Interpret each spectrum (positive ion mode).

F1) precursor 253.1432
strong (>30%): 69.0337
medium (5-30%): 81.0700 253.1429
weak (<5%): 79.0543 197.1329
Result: Likely formula C14H20O4 ([M+H]+, ion C14H21O4+). Class: Carboxylic acids and derivatives. tR 19.0 min.
Assigned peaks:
- m/z 69.0337 C4H5O+
- m/z 81.0700 C6H9+
- m/z 253.1429 precursor

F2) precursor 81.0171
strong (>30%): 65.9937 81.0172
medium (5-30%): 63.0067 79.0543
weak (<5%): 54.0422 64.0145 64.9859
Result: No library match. Formula: undetermined. Precursor loses H2O to 63.0067. tR 20.6 min.

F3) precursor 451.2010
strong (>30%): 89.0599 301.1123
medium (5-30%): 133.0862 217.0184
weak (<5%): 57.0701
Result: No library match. Candidate ion formulas, none certain: C20H37O7P2+, score 0.60. Top candidate: [M+H]+ of C20H36O7P2. Assuming C20H37O7P2+: fragments: 301.1123 C14H23O3P2+, 217.0184 C8H11O3P2+, 133.0862 C6H13O3+, 89.0599 C4H9O2+. tR 20.3 min.

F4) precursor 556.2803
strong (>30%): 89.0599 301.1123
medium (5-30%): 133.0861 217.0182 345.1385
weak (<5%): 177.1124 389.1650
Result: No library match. Formula: undetermined. Fragments with one fitting formula: 133.0861 C6H13O3+, 89.0599 C4H9O2+. Possible markers: 133.0861 (polyethylene glycol unit), 89.0599 (polyethylene glycol unit). tR 20.3 min.

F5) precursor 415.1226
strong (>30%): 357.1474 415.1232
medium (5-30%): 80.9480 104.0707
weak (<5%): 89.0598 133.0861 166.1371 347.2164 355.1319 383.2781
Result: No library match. Candidate ion formulas, none certain: C20H20FN4O3S+, score 0.83; C23H19N4O2S+, score 0.11. Top candidate: [M+H]+ of C20H19FN4O3S. Fragments with one fitting formula: 104.0707 C4H10NO2+, 89.0598 C4H9O2+. tR 20.5 min.

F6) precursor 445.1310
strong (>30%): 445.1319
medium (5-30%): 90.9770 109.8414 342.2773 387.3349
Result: Best ion formula, uncertain: C20H32Cl2KO4+. Another ion of the same compound would help confirm this. tR 20.3 min.

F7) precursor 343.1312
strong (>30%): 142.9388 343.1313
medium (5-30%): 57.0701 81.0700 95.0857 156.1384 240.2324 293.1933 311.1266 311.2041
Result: Best ion formula, uncertain: C21H20NaO3+. Another ion of the same compound would help confirm this. tR 19.2 min.

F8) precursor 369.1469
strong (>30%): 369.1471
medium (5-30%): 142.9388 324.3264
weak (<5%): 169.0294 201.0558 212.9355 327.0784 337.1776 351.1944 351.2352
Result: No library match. Formula: undetermined. tR 19.4 min.

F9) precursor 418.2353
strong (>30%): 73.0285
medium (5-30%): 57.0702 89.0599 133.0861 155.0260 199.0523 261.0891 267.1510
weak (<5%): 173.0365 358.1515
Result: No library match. Candidate ion formulas, none certain: C20H37NO6P+, score 0.66. Top candidate: [M+H]+ of C20H36NO6P. Assuming C20H37NO6P+: fragments: 261.0891 C11H18O5P+, 199.0523 C9H12O3P+, 133.0861 C6H13O3+, 89.0599 C4H9O2+, 73.0285 C3H5O2+, 57.0702 C4H9+. tR 20.2 min.

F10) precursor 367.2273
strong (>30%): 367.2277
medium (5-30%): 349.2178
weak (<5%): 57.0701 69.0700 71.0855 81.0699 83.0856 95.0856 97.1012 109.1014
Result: Best ion formula, uncertain: C24H31O3+. This scan alone may not settle the call. tR 19.5 min.
Assigned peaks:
- m/z 57.0701 C4H9+
- m/z 69.0700 C5H9+
- m/z 71.0855 C5H11+
- m/z 81.0699 C6H9+
- m/z 83.0856 C6H11+
- m/z 95.0856 C7H11+
- m/z 97.1012 C7H13+
- m/z 109.1014 C8H13+
- m/z 349.2178 C24H29O2+ (loss of H2O)
- m/z 367.2277 precursor

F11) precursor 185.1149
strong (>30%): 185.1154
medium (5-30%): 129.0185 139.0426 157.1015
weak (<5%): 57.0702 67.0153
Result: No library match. Formula: undetermined. Fragments with one fitting formula: 57.0702 C4H9+. tR 19.9 min.

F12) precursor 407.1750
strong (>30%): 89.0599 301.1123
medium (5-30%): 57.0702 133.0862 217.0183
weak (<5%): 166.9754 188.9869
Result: Best ion formula, uncertain: C20H33Cl2O4+. Another ion of the same compound would help confirm this. tR 20.3 min.
Assigned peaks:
- m/z 57.0702 C4H9+
- m/z 217.0183 C10H11Cl2O+
- m/z 301.1123 C16H23Cl2O+

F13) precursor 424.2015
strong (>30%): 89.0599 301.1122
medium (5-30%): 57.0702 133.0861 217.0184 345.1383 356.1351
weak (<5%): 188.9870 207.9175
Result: Likely formula C20H32Cl2O4 ([M+NH4]+, ion C20H36Cl2NO4+). tR 20.2 min.

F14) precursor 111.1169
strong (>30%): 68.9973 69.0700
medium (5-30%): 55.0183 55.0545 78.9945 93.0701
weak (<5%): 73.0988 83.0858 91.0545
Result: Composition C8H15+; not identified further. May be an in-source fragment. tR 19.8 min.

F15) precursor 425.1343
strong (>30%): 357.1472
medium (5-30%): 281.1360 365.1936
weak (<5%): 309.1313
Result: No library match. Candidate ion formulas, none certain: C18H27NaO8P+, score 0.16. tR 20.6 min.

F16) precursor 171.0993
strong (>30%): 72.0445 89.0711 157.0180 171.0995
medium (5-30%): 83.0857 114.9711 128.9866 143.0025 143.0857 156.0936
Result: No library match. Formula: undetermined. tR 19.0 min.

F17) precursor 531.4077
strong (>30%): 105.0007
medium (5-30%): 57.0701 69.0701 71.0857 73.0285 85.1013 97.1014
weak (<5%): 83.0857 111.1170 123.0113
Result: [M+H]+ of C30H58O5S; probably CCCCCCCCCCCCOC(=O)CCSCCC(=O)OCCCCCCC(O)CCCCC or a near isomer. Class: Carboxylic acids and derivatives. tR 20.5 min.
Chance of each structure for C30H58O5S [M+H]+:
- Didodecyl 3,3'-sulphinylbispropionate, CCCCCCCCCCCCOC(=O)CC[S+]([O-])CCC(=O)OCCCCCCCCCCCC (30%)
- CCCCCCCCCCCCOC(=O)CCSCCC(=O)OCCCCCCC(O)CCCCC (5%)
- CCCCCCCCCCCCOC(=O)CCSCC(O)C(=O)OCCCCCCCCCCCC (4%)
- CC(C)CCCCCCCCCOC(=O)CC[S+]([O-])CCC(=O)OCCCCCCCCCC(C)C (in silico) (3%)
- CCCCCCCCCCCCOC(=O)CCSCCC(=O)OCCCCCCCCCCCCO (in silico) (3%)
- none of these (55%)
Assigned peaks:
- m/z 57.0701 C4H9+
- m/z 69.0701 C5H9+
- m/z 71.0857 C5H11+
- m/z 73.0285 C3H5O2+
- m/z 85.1013 C6H13+
- m/z 97.1014 C7H13+
- m/z 105.0007 C3H5O2S+
- m/z 111.1170 C8H15+
- m/z 123.0113 C3H7O3S+

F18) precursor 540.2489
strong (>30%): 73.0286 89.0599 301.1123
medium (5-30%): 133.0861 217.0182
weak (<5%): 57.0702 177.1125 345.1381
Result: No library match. Candidate ion formulas, none certain: C23H44NO9P2+, score 0.41; C28H40NNaO6P+, score 0.11. Fragments with one fitting formula: 133.0861 C6H13O3+, 89.0599 C4H9O2+, 73.0286 C3H5O2+. Possible markers: 133.0861 (polyethylene glycol unit), 89.0599 (polyethylene glycol unit). tR 20.4 min.

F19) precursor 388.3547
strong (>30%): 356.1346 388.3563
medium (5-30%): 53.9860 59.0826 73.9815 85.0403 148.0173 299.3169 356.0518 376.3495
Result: Composition C24H47NNaO+; not identified further. Another ion of the same compound would help confirm this. tR 19.5 min.

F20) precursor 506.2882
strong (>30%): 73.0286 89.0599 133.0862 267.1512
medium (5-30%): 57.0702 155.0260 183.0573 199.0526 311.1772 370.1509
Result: Best ion formula, uncertain: C25H45ClNO7+. tR 20.1 min.
Chance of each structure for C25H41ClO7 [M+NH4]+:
- CC(C)(C)CC(C)(C)c1ccc(OCCOCCOCCOCCOCCOC=O)c(Cl)c1 (in silico) (19%)
- none of these (81%)
Assigned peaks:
- m/z 57.0702 C4H9+
- m/z 73.0286 C3H5O2+
- m/z 155.0260 C8H8ClO+
- m/z 183.0573 C10H12ClO+
- m/z 199.0526 C10H12ClO2+
- m/z 267.1512 C16H24ClO+
- m/z 311.1772 C18H28ClO2+

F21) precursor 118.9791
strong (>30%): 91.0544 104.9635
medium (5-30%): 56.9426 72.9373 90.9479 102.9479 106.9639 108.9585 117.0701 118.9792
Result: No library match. Formula: undetermined. Precursor loses C2H4 to 90.9479, C2H6O to 72.9373. tR 19.2 min.

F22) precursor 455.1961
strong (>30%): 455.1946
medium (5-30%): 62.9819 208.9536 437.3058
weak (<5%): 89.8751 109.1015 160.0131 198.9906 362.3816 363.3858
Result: Best ion formula, uncertain: C22H37ClKO5+. Another ion of the same compound would help confirm this. tR 20.0 min.

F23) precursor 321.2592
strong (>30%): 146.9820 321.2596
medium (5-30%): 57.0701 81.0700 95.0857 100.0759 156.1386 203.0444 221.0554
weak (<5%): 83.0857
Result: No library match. Formula: undetermined. Fragments with one fitting formula: 100.0759 C5H10NO+, 95.0857 C7H11+, 83.0857 C6H11+, 81.0700 C6H9+, 57.0701 C4H9+. tR 19.3 min.

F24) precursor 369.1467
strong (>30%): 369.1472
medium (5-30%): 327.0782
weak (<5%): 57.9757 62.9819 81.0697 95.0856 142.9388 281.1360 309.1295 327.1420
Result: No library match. Formula: undetermined. Fragments with one fitting formula: 95.0856 C7H11+, 81.0697 C6H9+. tR 19.8 min.

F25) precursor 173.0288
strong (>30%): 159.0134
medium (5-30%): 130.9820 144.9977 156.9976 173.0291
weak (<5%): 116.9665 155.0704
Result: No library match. Formula: undetermined. Precursor loses C2H4 to 144.9977, C3H6 to 130.9820. tR 20.4 min.

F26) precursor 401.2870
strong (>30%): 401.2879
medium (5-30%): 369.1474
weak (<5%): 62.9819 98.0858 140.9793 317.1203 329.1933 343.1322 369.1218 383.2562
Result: Composition C20H42NaO6+; not identified further. Another ion of the same compound would help confirm this. tR 19.8 min.

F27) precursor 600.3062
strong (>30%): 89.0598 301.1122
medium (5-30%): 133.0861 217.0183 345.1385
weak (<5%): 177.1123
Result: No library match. Candidate ion formulas, none certain: C26H50NO12S+, score 0.38. Fragments with one fitting formula: 133.0861 C6H13O3+, 89.0598 C4H9O2+. Possible markers: 133.0861 (polyethylene glycol unit), 89.0598 (polyethylene glycol unit). tR 20.3 min.

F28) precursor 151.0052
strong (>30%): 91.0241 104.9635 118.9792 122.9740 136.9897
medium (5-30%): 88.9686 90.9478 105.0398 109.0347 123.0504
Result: Likely iron adduct ion: FeC3H11O3+. tR 20.6 min.

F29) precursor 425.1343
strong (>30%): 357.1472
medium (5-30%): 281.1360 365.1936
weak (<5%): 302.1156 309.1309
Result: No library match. Candidate ion formulas, none certain: C18H27NaO8P+, score 0.10. tR 20.2 min.

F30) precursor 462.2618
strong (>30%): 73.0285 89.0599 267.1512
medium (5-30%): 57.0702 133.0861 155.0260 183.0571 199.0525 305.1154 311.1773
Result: Best ion formula, uncertain: C23H41ClNO6+. tR 20.1 min.
Chance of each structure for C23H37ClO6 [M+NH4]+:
- CC(C)(C)CC(C)(C)c1ccc(OCCOCCOCCOCCOC=O)c(Cl)c1 (in silico) (19%)
- none of these (81%)
Assigned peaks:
- m/z 57.0702 C4H9+
- m/z 73.0285 C3H5O2+
- m/z 155.0260 C8H8ClO+
- m/z 183.0571 C10H12ClO+
- m/z 199.0525 C10H12ClO2+
- m/z 267.1512 C16H24ClO+
- m/z 305.1154 C14H22ClO5+
- m/z 311.1773 C18H28ClO2+

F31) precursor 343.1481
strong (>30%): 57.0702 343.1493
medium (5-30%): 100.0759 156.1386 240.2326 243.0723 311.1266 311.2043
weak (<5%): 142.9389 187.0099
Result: Likely formula C14H28N2O2S2 ([M+Na]+, ion C14H28N2NaO2S2+). tR 19.3 min.
Chance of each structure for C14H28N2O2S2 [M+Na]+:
- CCCCN(CCCC)C(=O)SSC(=O)N(CC)CC (in silico) (20%)
- none of these (80%)
Assigned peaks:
- m/z 57.0702 C4H9+
- m/z 100.0759 C5H10NO+
- m/z 156.1386 C9H18NO+
- m/z 343.1493 precursor

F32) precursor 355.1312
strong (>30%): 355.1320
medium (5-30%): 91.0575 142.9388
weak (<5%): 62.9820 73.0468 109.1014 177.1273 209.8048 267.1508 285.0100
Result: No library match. Formula: undetermined. Fragments with one fitting formula: 109.1014 C8H13+. tR 20.1 min.

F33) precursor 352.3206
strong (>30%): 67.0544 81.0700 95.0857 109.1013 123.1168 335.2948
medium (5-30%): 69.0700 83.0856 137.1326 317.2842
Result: A weak lead: FA 22:3, C22H38O2, [M+NH4]+. tR 20.6 min.
Assigned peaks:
- m/z 67.0544 C5H7+
- m/z 69.0700 C5H9+
- m/z 81.0700 C6H9+
- m/z 83.0856 C6H11+
- m/z 95.0857 C7H11+
- m/z 109.1013 C8H13+
- m/z 123.1168 C9H15+
- m/z 137.1326 C10H17+
- m/z 317.2842 C22H37O+ (loss of H2O + NH3)
- m/z 335.2948 C22H39O2+ (loss of NH3)

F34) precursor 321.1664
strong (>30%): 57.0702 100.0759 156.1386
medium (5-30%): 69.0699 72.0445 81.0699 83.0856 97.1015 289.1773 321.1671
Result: Likely formula C14H28N2O2S2 ([M+H]+, ion C14H29N2O2S2+). Another ion of the same compound would help confirm this. tR 19.3 min.
Assigned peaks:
- m/z 57.0702 C4H9+
- m/z 69.0699 C5H9+
- m/z 72.0445 C3H6NO+
- m/z 81.0699 C6H9+
- m/z 83.0856 C6H11+
- m/z 97.1015 C7H13+
- m/z 100.0759 C5H10NO+
- m/z 156.1386 C9H18NO+
- m/z 321.1671 precursor

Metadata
MS platform: Q Exactive HF
Sample metadata: material: river surface water; setting: river, Luxembourg monitoring; extract: solid-phase extraction (HLB disk), acetonitrile/water 10:90; method: LC-HRMS Q Exactive HF, positive mode
Title: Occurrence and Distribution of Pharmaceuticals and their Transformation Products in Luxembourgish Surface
